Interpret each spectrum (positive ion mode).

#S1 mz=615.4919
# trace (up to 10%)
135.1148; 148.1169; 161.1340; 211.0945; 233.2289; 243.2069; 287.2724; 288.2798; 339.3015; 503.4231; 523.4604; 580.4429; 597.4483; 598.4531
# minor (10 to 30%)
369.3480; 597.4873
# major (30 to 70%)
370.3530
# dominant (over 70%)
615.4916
Candidate ion formulas, none certain: C34H67N2O7+ (score 0.20, explains 77%). Neutral losses: H2O to 597.4873. Observed at 5.6 min.

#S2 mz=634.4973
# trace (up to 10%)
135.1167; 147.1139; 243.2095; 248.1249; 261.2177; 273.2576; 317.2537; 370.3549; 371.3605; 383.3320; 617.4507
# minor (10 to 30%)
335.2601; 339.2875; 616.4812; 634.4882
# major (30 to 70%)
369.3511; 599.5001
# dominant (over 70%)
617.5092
Best ion formula, uncertain: C38H68NO6+. A better scan would help confirm this. Observed at 6.1 min.

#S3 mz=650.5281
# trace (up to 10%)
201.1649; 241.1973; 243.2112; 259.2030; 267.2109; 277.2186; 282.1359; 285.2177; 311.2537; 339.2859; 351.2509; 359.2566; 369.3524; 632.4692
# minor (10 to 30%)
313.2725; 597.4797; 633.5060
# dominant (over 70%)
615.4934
Neutral losses: NH3 to 633.5060, H2O + NH3 to 615.4934. Observed at 6.1 min.

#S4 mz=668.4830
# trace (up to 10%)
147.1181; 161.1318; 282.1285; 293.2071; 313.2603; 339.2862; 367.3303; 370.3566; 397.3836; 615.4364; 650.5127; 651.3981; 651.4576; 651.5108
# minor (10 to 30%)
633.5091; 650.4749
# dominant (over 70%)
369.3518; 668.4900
Candidate ion formulas, none certain: C36H66N3O8+ (score 0.42, explains 77%). Neutral losses: H2O to 650.4749. Observed at 6.1 min.

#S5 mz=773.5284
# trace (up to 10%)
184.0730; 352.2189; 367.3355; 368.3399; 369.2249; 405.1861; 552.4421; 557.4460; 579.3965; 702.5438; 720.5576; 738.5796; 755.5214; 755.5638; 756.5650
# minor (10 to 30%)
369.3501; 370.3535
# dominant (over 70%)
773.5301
Best ion formula, uncertain: C40H79NaO10P+. This ion alone may not settle the call. Observed at 6.1 min.

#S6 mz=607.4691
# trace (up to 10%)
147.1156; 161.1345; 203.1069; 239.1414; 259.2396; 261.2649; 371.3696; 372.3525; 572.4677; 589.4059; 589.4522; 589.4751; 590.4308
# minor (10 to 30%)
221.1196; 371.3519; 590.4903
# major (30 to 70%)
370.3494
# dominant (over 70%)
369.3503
Best ion formula, uncertain: C40H63O4+. Estimated probability 0.75. Observed at 6.6 min.
Assigned peaks: 203.1069: C13H15O2+; 239.1414: C17H19O+; 369.3503: C27H45+; 371.3696: C27H47+

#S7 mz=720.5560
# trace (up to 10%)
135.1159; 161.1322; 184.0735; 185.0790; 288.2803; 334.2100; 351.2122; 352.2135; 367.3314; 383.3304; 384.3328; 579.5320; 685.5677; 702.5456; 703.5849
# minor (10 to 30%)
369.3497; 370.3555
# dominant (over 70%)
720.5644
Neutral losses: H2O to 702.5456. Fragments with one fitting formula: 161.1322 C12H17+. Observed at 6.6 min.

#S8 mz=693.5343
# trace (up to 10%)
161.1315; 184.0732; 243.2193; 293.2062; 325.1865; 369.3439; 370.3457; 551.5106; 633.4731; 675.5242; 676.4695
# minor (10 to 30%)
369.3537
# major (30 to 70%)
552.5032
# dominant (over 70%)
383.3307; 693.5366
Candidate ion formulas, none certain: C38H74N2NaO7+ (score 0.21, explains 91%). Observed at 6.8 min.

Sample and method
Sample origin: Rattus norvegicus
Study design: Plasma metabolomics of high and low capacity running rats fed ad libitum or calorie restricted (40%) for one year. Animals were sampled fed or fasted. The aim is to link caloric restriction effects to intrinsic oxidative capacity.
Treatment: ad libitum feeding
Feeding state: Fast
Time: 52 weeks of diet
Genotype: low capacity runner
Method: reversed phase LC-QTOF
Material: plasma
Data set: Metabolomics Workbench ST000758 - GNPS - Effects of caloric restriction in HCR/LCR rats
